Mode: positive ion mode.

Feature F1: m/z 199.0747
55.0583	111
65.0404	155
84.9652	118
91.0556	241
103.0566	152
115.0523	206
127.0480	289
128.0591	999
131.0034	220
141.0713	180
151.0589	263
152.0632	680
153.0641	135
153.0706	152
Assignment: Best ion formula, uncertain: C13H11O2+. The call may need more than this one scan. Much of the strong signal is not assigned to this ion. Elutes at 24.9 min.

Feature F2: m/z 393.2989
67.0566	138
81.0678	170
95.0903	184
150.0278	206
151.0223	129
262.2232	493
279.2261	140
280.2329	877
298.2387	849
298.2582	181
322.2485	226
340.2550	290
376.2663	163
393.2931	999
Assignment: Unassigned. Elutes at 25.0 min.

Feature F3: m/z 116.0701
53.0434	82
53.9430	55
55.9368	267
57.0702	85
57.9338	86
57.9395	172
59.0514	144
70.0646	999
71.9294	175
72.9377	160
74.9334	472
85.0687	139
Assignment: [M+H]+ of C5H9NO2; a weak lead is Proline, O=C(O)C1CCCN1 or something close to it. Much of the strong signal is not assigned to this ion. Elutes at 25.0 min.

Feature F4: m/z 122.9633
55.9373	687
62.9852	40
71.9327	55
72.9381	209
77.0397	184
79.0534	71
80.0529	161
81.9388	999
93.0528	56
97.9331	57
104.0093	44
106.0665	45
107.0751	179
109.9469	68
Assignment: Reads as inorganic or metal-containing ion. Elutes at 25.0 min.

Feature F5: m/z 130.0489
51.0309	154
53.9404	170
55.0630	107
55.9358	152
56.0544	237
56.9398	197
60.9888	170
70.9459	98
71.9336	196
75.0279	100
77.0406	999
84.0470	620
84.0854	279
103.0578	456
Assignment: Ion formula C5H8NO3+; adduct and structure open. Elutes at 25.0 min.

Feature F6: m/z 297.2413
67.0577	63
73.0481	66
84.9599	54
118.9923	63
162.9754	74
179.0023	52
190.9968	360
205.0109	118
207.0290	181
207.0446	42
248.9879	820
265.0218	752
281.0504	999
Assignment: Reads as siloxane background ion. Elutes at 25.0 min.

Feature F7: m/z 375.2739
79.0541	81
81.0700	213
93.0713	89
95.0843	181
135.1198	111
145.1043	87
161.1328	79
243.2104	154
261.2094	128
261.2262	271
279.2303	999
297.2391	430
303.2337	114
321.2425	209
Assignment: Neutral losses: 3 H2O to 321.2425. Small ions: 161.1328 C12H17+, 93.0713 C7H9+, 81.0700 C6H9+, 79.0541 C6H7+. Elutes at 25.0 min.

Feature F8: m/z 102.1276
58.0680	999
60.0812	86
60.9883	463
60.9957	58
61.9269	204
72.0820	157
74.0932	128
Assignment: Likely formula C6H15N ([M+H]+, ion C6H16N+). Much of the strong signal is not assigned to this ion. Elutes at 25.0 min.

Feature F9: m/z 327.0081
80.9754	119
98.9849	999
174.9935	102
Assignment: Best ion formula, uncertain: C9H19Cl3O4P+. Elutes at 25.0 min.

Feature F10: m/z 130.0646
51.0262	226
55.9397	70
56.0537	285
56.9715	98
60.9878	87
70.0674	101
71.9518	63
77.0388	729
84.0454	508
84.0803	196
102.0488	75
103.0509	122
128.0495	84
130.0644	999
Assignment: Best ion formula, uncertain: C9H8N+. The call may need more than this one scan. Elutes at 25.0 min.

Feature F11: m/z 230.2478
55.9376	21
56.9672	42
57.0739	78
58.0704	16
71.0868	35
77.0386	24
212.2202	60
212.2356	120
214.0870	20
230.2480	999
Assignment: Ion formula C14H32NO+; adduct and structure open. Elutes at 25.0 min.

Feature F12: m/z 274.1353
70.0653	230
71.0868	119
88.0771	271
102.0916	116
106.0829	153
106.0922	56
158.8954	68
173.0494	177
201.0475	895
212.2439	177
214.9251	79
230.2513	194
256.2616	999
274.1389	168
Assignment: Small ions: 71.0868 C5H11+, 70.0653 C4H8N+. Commonly read as 70.0653 (proline immonium), though other structures fit. Elutes at 25.0 min.

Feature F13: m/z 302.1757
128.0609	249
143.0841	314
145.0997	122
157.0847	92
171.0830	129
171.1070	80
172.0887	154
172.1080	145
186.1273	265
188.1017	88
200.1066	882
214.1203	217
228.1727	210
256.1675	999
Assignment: Unknown. Elutes at 25.1 min.

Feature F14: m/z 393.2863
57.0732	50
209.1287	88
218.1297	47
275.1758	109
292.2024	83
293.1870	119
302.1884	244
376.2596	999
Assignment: [M+NH4]+ of C21H33N3O3; best candidate, uncertain: CC(C)(C)C(=O)Nc1cc(NC(=O)C(C)(C)C)cc(NC(=O)C(C)(C)C)c1. Class: Benzene and substituted derivatives. Elutes at 25.1 min.
Chance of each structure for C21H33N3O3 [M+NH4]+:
CC(C)(C)C(=O)Nc1cc(NC(=O)C(C)(C)C)cc(NC(=O)C(C)(C)C)c1, p=0.64
N-[3,5-bis(2-methylbutanoylamino)phenyl]-2-methylbutanamide, CCC(C)C(=O)Nc1cc(NC(=O)C(C)CC)cc(NC(=O)C(C)CC)c1, p=0.05
other, p=0.31
Peak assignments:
209.1287: C11H17N2O2+
218.1297: C12H16N3O+
275.1758: C16H23N2O2+
292.2024: C16H26N3O2+
293.1870: C16H25N2O3+
302.1884: C19H26O3+•
376.2596: C21H34N3O3+ loss of NH3

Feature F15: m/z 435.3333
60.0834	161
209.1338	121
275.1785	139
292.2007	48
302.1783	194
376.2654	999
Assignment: Formula candidates: C29H43N2O+ (62% of fragment height). Elutes at 25.1 min.

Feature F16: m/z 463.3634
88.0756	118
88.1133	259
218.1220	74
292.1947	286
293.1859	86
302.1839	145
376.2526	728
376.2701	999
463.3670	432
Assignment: Small ions: 88.1133 C5H14N+, 88.0756 C4H10NO+. Elutes at 25.1 min.

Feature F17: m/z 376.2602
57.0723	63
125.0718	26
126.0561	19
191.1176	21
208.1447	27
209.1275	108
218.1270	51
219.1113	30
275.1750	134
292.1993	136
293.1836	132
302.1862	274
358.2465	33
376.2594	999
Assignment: [M+H]+ of C21H33N3O3; best candidate, uncertain: CC(C)(C)C(=O)Nc1cc(NC(=O)C(C)(C)C)cc(NC(=O)C(C)(C)C)c1. Elutes at 25.1 min.
Chance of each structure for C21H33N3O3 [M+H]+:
CC(C)(C)C(=O)Nc1cc(NC(=O)C(C)(C)C)cc(NC(=O)C(C)(C)C)c1, p=0.69
other, p=0.31
Peak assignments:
125.0718: C6H9N2O+
126.0561: C6H8NO2+
191.1176: C11H15N2O+
208.1447: C11H18N3O+
209.1275: C11H17N2O2+
275.1750: C16H23N2O2+
302.1862: C17H24N3O2+ loss of C4H10O
376.2594: precursor

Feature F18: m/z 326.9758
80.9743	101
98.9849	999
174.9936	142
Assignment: Reads as inorganic or metal-containing ion. Elutes at 25.2 min.

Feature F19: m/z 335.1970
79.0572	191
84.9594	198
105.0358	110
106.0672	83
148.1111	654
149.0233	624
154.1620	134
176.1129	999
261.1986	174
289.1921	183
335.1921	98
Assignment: Neutral losses: CH2O2 to 289.1921, C2H2O3 to 261.1986. Elutes at 25.2 min.

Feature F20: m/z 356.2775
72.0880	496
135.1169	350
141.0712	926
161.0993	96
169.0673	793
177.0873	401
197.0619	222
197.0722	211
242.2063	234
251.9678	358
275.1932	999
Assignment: Small ions: 141.0712 C11H9+, 135.1169 C10H15+. Elutes at 25.2 min.

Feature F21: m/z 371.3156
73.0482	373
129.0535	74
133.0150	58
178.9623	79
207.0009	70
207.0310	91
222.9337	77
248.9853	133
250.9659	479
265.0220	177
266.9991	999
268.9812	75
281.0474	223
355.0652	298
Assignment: Reads as siloxane background ion. Elutes at 25.2 min.

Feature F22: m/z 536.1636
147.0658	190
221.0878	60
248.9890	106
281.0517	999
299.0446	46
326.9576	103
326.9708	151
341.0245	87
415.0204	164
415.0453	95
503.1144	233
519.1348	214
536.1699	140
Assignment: Reads as siloxane background ion. Elutes at 25.2 min.

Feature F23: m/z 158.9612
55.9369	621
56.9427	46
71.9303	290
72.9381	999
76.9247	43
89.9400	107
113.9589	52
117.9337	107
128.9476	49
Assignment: Reads as inorganic or metal-containing ion. Elutes at 25.3 min.

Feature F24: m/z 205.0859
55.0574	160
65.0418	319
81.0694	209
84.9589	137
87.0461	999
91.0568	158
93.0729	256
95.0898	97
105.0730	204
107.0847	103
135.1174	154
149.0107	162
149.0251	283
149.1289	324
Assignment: Ion formula C12H13O3+; adduct and structure open. This scan alone may not settle the call. Much of the strong signal is not assigned to this ion. Elutes at 25.3 min.

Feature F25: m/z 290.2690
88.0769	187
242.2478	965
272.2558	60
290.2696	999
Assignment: Likely formula C16H35NO3 ([M+H]+, ion C16H36NO3+). Class: Organonitrogen compounds. Elutes at 25.3 min.
Chance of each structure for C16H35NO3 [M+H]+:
N,N-bis(2-hydroxyethyl)dodecan-1-amine oxide, CCCCCCCCCCCC[N+]([O-])(CCO)CCO, p=0.46
other, p=0.54
Peak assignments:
88.0769: C4H10NO+
242.2478: C15H32NO+ loss of CH4O2
290.2696: precursor

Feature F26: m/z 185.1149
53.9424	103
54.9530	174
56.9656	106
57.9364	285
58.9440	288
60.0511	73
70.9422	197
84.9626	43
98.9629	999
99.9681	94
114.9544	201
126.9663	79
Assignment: Reads as inorganic or metal-containing ion. Elutes at 25.3 min.

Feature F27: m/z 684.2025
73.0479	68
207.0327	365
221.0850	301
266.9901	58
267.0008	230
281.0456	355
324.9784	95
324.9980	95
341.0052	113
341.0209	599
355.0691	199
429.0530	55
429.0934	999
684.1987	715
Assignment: Reads as siloxane background ion. Elutes at 25.3 min.

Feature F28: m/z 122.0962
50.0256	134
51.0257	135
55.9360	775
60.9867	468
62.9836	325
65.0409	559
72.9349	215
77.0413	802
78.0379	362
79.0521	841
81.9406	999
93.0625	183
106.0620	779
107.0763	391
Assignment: Ion formula C8H12N+; adduct and structure open. Much of the strong signal is not assigned to this ion. Elutes at 25.3 min.

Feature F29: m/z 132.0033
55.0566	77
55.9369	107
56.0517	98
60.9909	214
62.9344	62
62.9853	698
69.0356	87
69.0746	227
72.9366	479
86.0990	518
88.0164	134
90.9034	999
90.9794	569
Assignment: Reads as inorganic or metal-containing ion. Elutes at 25.3 min.

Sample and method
Source given for the study: vinegar
Mass spectrometer: Agilent 5977B,  TripleTOF5600
Material: commercial vinegar
Title: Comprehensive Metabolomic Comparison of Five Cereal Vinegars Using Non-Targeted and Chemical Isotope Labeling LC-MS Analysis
